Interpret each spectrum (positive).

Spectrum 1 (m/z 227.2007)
• 83.0858;8.8 <C6H11+ (C8H16O2 lost)>
• 90.9768;100.0
• 95.0856;26.4 <C7H11+ (C7H16O2 lost)>
• 100.1122;28.4
• 107.0856;9.7 <C8H11+ (C6H16O2 lost)>
• 109.1013;25.4 <C8H13+ (C6H14O2 lost)>
• 121.1013;17.7 <C9H13+ (C5H14O2 lost)>
• 123.1169;12.9 <C9H15+ (C5H12O2 lost)>
• 135.1169;14.9
• 149.1327;16.0 <C11H17+ (C3H10O2 lost)>
• 151.1483;25.8 <C11H19+ (C3H8O2 lost)>
• 158.9643;9.3
• 191.1796;21.2 <C14H23+ (2 H2O lost)>
• 209.1654;8.2
ID: C14H27O2+; most likely C14H26O2 as [M+H]+. No structure assigned. It comes off at 584 s.

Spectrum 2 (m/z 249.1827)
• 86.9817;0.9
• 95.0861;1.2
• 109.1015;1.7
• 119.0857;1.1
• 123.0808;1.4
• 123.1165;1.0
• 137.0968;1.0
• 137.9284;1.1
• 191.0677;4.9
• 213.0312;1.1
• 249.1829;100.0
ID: Composition C14H26NaO2+; not identified further. This ion alone may not settle the call. It comes off at 585 s.

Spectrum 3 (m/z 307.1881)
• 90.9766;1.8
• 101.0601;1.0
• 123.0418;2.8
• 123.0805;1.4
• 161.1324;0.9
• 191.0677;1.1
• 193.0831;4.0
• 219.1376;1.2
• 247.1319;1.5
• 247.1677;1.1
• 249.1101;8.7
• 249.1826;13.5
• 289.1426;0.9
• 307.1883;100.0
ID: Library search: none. Ranked ion formulas (unconfirmed): C16H28NaO4+, score 0.11. Fragments with one fitting formula: 101.0601 C5H9O2+. It comes off at 585 s.

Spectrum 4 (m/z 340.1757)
• 95.0857;11.2 <C7H11+>
• 97.0646;9.2 <C6H9O+>
• 101.0595;4.9 <C5H9O2+>
• 111.0809;5.0 <C7H11O+>
• 123.0422;9.0
• 123.0809;5.4
• 149.0236;100.0 <C8H5O3+ (C9H21NO3 lost)>
• 163.0387;10.6 <C9H7O3+ (C8H19NO3 lost)>
• 205.0861;11.9 <C12H13O3+ (C5H13NO3 lost)>
• 209.0797;6.0
• 210.0821;11.5
• 221.0448;37.2
• 259.1700;36.0
• 340.1803;14.4
ID: Ion formula probably C17H26NO6+. It comes off at 587 s.

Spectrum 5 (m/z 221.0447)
• 90.9767;37.5
• 111.0808;2.6
• 119.0855;4.2
• 121.1012;7.2
• 123.0804;22.5
• 163.0392;100.0 <C9H7O3+ (C2H2O2 lost)>
• 163.1116;9.7
• 175.0284;3.3
• 175.1116;3.5
• 179.1423;3.5
• 203.1430;3.4
• 221.0442;20.2 <C11H9O5+ (precursor)>
ID: Ion formula probably C11H9O5+. It comes off at 588 s.

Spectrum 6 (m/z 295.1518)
• 90.9768;26.1
• 97.0647;7.3 <C6H9O+ (C8H15NaO4 lost)>
• 99.0441;11.9 <C5H7O2+ (C9H17NaO3 lost)>
• 123.0417;37.0
• 123.0805;23.9
• 137.0573;9.0
• 149.0235;57.0
• 158.9643;10.5
• 163.0393;12.9
• 179.0681;34.9
• 195.0994;39.0 <C9H16NaO3+ (C5H8O2 lost)>
• 221.0444;16.6
• 237.1101;86.6
• 295.1518;100.0 <C14H24NaO5+ (precursor)>
ID: Ion formula probably C14H24NaO5+. It comes off at 589 s.

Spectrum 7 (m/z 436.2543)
• 85.0650;14.6 <C5H9O+>
• 93.0698;13.5 <C7H9+>
• 95.0856;19.0 <C7H11+>
• 97.0650;81.5 <C6H9O+>
• 99.0441;100.0 <C5H7O2+>
• 101.0597;24.2 <C5H9O2+>
• 109.0648;16.8 <C7H9O+>
• 109.1014;14.2 <C8H13+>
• 111.0804;22.1 <C7H11O+>
• 113.0598;51.0 <C6H9O2+>
• 115.0755;21.1 <C6H11O2+>
• 123.0806;33.6
• 137.0964;12.2 <C9H13O+>
• 157.0857;19.0 <C8H13O3+>
ID: C20H38NO9+; most likely C20H34O9 as [M+NH4]+. No structure assigned. It comes off at 594 s.

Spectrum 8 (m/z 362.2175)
• 85.0650;25.3 <C5H9O+>
• 93.0700;14.1 <C7H9+>
• 95.0857;27.8 <C7H11+>
• 97.0649;90.2 <C6H9O+>
• 99.0442;100.0 <C5H7O2+>
• 101.0598;48.2 <C5H9O2+>
• 109.0651;15.8 <C7H9O+>
• 109.1014;17.6 <C8H13+>
• 111.0807;32.9 <C7H11O+>
• 113.0598;68.5 <C6H9O2+>
• 115.0752;23.6 <C6H11O2+>
• 123.0805;35.6
• 125.0960;14.6 <C8H13O+>
• 157.0864;18.1 <C8H13O3+>
ID: C17H32NO7+; most likely C17H28O7 as [M+NH4]+. No structure assigned. It comes off at 595 s.

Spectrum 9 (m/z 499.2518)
• 90.9768;18.7
• 121.0626;21.6 <C6H10NaO+>
• 123.0417;100.0
• 137.0570;33.2
• 179.0678;27.1
• 181.0837;35.9 <C8H14NaO3+>
• 195.0990;20.8 <C9H16NaO3+>
• 197.0781;21.8 <C8H14NaO4+>
• 226.9514;16.9
• 237.1101;40.8
• 295.1513;16.7 <C14H24NaO5+>
• 309.1677;16.5 <C15H26NaO5+ (C8H14O5 lost)>
• 311.1460;18.3 <C14H24NaO6+ (C9H16O4 lost)>
• 499.2512;46.3 <C23H40NaO10+ (precursor)>
ID: Ion formula probably C23H40NaO10+. It comes off at 600 s.

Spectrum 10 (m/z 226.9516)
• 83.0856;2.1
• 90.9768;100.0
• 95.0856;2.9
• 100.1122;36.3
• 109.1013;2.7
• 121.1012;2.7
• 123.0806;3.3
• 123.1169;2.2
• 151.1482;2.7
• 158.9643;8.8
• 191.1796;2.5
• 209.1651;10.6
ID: Probably not a sample metabolite as such: salt cluster ion, C3H3O6Na4+. It comes off at 604 s.

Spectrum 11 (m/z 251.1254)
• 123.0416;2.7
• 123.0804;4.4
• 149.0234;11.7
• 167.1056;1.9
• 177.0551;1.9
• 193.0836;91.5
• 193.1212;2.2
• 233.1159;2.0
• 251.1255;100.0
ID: C12H20NaO4+; most likely C12H20O4 as [M+Na]+. No structure assigned. It comes off at 604 s.

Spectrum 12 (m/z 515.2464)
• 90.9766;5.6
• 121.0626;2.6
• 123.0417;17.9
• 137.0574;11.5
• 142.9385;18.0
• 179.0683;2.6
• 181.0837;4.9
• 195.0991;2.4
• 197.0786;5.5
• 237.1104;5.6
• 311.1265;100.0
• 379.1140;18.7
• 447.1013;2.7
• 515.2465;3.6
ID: Ion formula probably C23H40NaO11+. This scan alone may not settle the call. Much of the strong signal is not assigned to this ion. It comes off at 605 s.

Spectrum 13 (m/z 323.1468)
• 109.1010;4.1 <C8H13+>
• 123.0417;9.6
• 123.0807;2.8
• 177.0889;4.6 <C9H14NaO2+ (C6H10O4 lost)>
• 193.0841;8.1
• 207.1364;3.6 <C11H20NaO2+ (C4H4O4 lost)>
• 209.0786;6.9 <C9H14NaO4+ (C6H10O2 lost)>
• 235.1306;13.2 <C12H20NaO3+ (C3H4O3 lost)>
• 237.1102;4.6
• 249.1831;3.0
• 263.1981;2.9
• 265.1048;28.7 <C12H18NaO5+ (C3H6O lost)>
• 277.1414;2.9 <C14H22NaO4+ (CH2O2 lost)>
• 323.1469;100.0 <C15H24NaO6+ (precursor)>
ID: C15H24NaO6+; most likely C15H24O6 as [M+Na]+. No structure assigned. It comes off at 606 s.

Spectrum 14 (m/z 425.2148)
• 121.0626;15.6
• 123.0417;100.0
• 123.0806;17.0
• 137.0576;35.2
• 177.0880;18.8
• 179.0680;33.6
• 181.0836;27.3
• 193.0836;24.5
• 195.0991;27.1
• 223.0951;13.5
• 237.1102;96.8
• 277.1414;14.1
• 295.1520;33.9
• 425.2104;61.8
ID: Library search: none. Ranked ion formulas (unconfirmed): C20H34NaO8+, score 0.31. It comes off at 607 s.

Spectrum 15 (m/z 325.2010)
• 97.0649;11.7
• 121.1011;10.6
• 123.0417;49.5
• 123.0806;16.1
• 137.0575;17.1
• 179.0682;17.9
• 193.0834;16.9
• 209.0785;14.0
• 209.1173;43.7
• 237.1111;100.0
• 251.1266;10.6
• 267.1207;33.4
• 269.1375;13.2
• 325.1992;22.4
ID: Ion formula probably C18H29O5+. This scan alone may not settle the call. It comes off at 608 s.

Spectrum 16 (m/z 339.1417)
• 95.0855;8.2 <C7H11+>
• 109.1013;8.4 <C8H13+>
• 121.0628;17.3 <C6H10NaO+>
• 121.1013;13.0 <C9H13+>
• 123.0418;45.0
• 123.0805;18.7
• 125.0212;8.4 <C4H6NaO3+>
• 137.0576;48.0
• 193.0834;11.4
• 209.0786;100.0 <C9H14NaO4+ (C6H10O3 lost)>
• 223.0940;8.2 <C10H16NaO4+ (C5H8O3 lost)>
• 235.1308;19.4 <C12H20NaO3+ (C3H4O4 lost)>
• 265.1056;17.3 <C12H18NaO5+ (C3H6O2 lost)>
• 339.1410;81.7 <C15H24NaO7+ (precursor)>
ID: C15H24NaO7+; most likely C15H24O7 as [M+Na]+. No structure assigned. It comes off at 609 s.

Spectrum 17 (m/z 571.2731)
• 121.0625;19.1 <C6H10NaO+>
• 123.0417;100.0
• 137.0573;46.5
• 165.0523;9.9 <C7H10NaO3+>
• 179.0679;12.1
• 181.0835;11.8 <C8H14NaO3+>
• 193.0841;10.0
• 195.0989;7.8 <C9H16NaO3+>
• 197.0783;20.1 <C8H14NaO4+>
• 209.0781;12.1 <C9H14NaO4+>
• 237.1103;17.9
• 251.1253;15.3 <C12H20NaO4+>
• 311.1467;12.3 <C14H24NaO6+>
• 367.1735;8.5 <C17H28NaO7+>
ID: C26H44NaO12+; most likely C26H44O12 as [M+Na]+. No structure assigned. It comes off at 611 s.

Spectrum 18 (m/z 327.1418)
• 95.0857;15.3 <C7H11+>
• 97.1012;14.8 <C7H13+>
• 121.0625;30.6 <C6H10NaO+>
• 123.0416;96.1
• 123.0808;12.5
• 125.0212;21.1 <C4H6NaO3+>
• 137.0574;100.0
• 139.0736;15.3 <C6H12NaO2+ (C8H12O5 lost)>
• 155.1068;16.8 <C9H15O2+ (C5H9NaO5 lost)>
• 179.0680;16.1
• 197.0786;71.1 <C8H14NaO4+ (C6H10O3 lost)>
• 237.1098;16.6
• 253.1051;26.8 <C11H18NaO5+ (C3H6O2 lost)>
• 327.1412;74.4 <C14H24NaO7+ (precursor)>
ID: C14H24NaO7+; most likely C14H24O7 as [M+Na]+. No structure assigned. It comes off at 612 s.

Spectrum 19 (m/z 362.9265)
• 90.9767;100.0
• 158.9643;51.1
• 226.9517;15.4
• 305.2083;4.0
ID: Probably not a sample metabolite as such: salt cluster ion, C5H5O10Na6+. It comes off at 615 s.

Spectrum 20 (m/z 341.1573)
• 123.0416;56.3
• 123.0804;13.7
• 137.0572;31.5
• 149.0236;36.3 <C8H5O3+ (C7H21NaO4 lost)>
• 150.0268;32.9
• 179.0689;14.5
• 183.0635;13.7 <C7H12NaO4+ (C8H14O3 lost)>
• 193.0834;24.4
• 209.0786;31.3 <C9H14NaO4+ (C6H12O3 lost)>
• 211.0947;16.0 <C9H16NaO4+ (C6H10O3 lost)>
• 237.1095;25.0
• 267.1199;12.5 <C12H20NaO5+ (C3H6O2 lost)>
• 296.2960;15.6
• 341.1572;100.0 <C15H26NaO7+ (precursor)>
ID: Ion formula probably C15H26NaO7+. It comes off at 617 s.

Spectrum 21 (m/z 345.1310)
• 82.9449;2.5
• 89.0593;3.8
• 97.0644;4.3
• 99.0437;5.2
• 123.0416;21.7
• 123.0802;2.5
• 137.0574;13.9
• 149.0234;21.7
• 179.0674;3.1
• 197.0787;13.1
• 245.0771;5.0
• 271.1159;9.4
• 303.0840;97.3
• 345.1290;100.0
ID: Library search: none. Ranked ion formulas (unconfirmed): C17H20F3O4+, score 0.35. Mass differences fit C3H6 to 303.0840. It comes off at 617 s.

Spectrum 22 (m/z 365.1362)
• 90.9768;9.4
• 109.1012;7.3 <C8H13+>
• 123.0417;20.3
• 123.0807;11.7
• 137.0575;7.2
• 163.0734;7.1 <C8H12NaO2+>
• 179.1047;8.8 <C9H16NaO2+ (C11H6O3 lost)>
• 193.0840;23.8
• 195.0996;9.5 <C9H16NaO3+ (C11H6O2 lost)>
• 235.1301;8.6
• 237.1099;9.4
• 307.1156;9.3
• 307.1521;19.3
• 365.1380;100.0 <C20H22NaO5+ (precursor)>
ID: Ion formula probably C20H22NaO5+. This scan alone may not settle the call. It comes off at 622 s.

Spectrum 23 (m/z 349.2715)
• 123.0420;1.6
• 123.0806;1.6
• 193.0838;1.6
• 289.1430;1.4
• 291.1210;2.4
• 291.1573;3.1
• 291.2296;65.6 <C17H32NaO2+ (C3H6O lost)>
• 349.2716;100.0 <C20H38NaO3+ (precursor)>
ID: Ion formula probably C20H38NaO3+. It comes off at 627 s.

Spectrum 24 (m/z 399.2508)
• 83.0858;31.3 <C6H11+>
• 98.9844;18.5 <H4O4P+>
• 101.0961;34.0 <C6H13O+>
• 123.0418;40.5
• 137.0575;15.4
• 143.0108;14.3 <C2H8O5P+>
• 193.0832;11.8
• 199.0731;100.0 <C6H16O5P+>
• 209.0786;12.6
• 211.0947;13.7
• 237.1098;13.7
• 299.1619;40.2 <C12H28O6P+ (C6H12O lost)>
• 381.3112;13.0
• 399.2461;10.8
ID: [M+H]+ of C18H39O7P; best candidate, uncertain: Tri(butoxyethyl)phosphate, CCCCOCCOP(=O)(OCCOCCCC)OCCOCCCC. Class: Organic phosphoric acids and derivatives. It comes off at 630 s.
Possible structures for C18H39O7P [M+H]+ (probability): Tri(butoxyethyl)phosphate, CCCCOCCOP(=O)(OCCOCCCC)OCCOCCCC: 0.63; tris[1-(2-methylpropoxy)ethyl] phosphate, CC(C)COC(C)OP(=O)(OC(C)OCC(C)C)OC(C)OCC(C)C: 0.14; not listed: 0.23

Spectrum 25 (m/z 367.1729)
• 109.1013;13.9 <C8H13+>
• 121.0623;21.8 <C6H10NaO+>
• 123.0417;97.5
• 137.0574;64.3
• 137.0961;14.6 <C9H13O+>
• 179.0681;46.6
• 193.0839;22.3
• 195.0993;12.8 <C9H16NaO3+ (C8H12O4 lost)>
• 237.1099;100.0
• 293.1367;16.9 <C14H22NaO5+ (C3H6O2 lost)>
• 309.1676;14.3 <C15H26NaO5+ (C2H2O2 lost)>
• 331.2639;23.4
• 349.2740;12.5
• 367.1729;82.1 <C17H28NaO7+ (precursor)>
ID: C17H28NaO7+; most likely C17H28O7 as [M+Na]+. No structure assigned. It comes off at 632 s.

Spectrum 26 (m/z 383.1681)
• 121.0625;49.0 <C6H10NaO+>
• 123.0417;100.0
• 125.0210;13.6 <C4H6NaO3+>
• 135.0778;13.5 <C7H12NaO+>
• 137.0574;71.5
• 179.0682;33.6
• 181.0837;15.4 <C8H14NaO3+>
• 193.0836;16.7
• 195.1000;15.6 <C9H16NaO3+ (C8H12O5 lost)>
• 209.0782;16.7 <C9H14NaO4+ (C8H14O4 lost)>
• 237.1102;33.0
• 253.1052;33.7 <C11H18NaO5+ (C6H10O3 lost)>
• 295.1514;15.6 <C14H24NaO5+ (C3H4O3 lost)>
• 383.1657;33.1 <C17H28NaO8+ (precursor)>
ID: C17H28NaO8+; most likely C17H28O8 as [M+Na]+. No structure assigned. It comes off at 633 s.

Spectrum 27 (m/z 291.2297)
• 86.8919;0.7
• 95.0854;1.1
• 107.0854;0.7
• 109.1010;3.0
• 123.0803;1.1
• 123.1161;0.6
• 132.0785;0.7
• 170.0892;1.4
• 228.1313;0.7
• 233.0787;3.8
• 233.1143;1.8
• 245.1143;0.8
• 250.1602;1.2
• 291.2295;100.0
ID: Composition C17H32NaO2+; not identified further. This ion alone may not settle the call. It comes off at 633 s.

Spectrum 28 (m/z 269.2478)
• 81.0701;23.3 <C6H9+ (C11H24O2 lost)>
• 83.0856;29.3 <C6H11+ (C11H22O2 lost)>
• 95.0857;41.3 <C7H11+ (C10H22O2 lost)>
• 107.0856;24.4 <C8H11+ (C9H22O2 lost)>
• 109.1013;100.0 <C8H13+ (C9H20O2 lost)>
• 121.1012;35.7 <C9H13+ (C8H20O2 lost)>
• 123.0417;70.4
• 123.1169;65.2 <C9H15+ (C8H18O2 lost)>
• 137.1326;37.6 <C10H17+ (C7H16O2 lost)>
• 149.1329;24.7
• 163.1483;25.9
• 181.0835;58.0
• 191.1799;27.9 <C14H23+ (C3H10O2 lost)>
• 211.0946;25.2
ID: C17H33O2+; most likely C17H32O2 as [M+H]+. No structure assigned. It comes off at 634 s.

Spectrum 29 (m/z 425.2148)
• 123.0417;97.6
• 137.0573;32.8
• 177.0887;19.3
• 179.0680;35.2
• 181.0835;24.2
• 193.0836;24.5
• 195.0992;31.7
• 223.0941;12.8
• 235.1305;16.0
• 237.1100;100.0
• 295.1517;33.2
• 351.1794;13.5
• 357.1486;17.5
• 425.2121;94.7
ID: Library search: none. Ranked ion formulas (unconfirmed): C20H34NaO8+, score 0.26. It comes off at 634 s.

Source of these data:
Organism listed for the study: Coral
Instrument: Q Exactive
Project: Coral Organelles
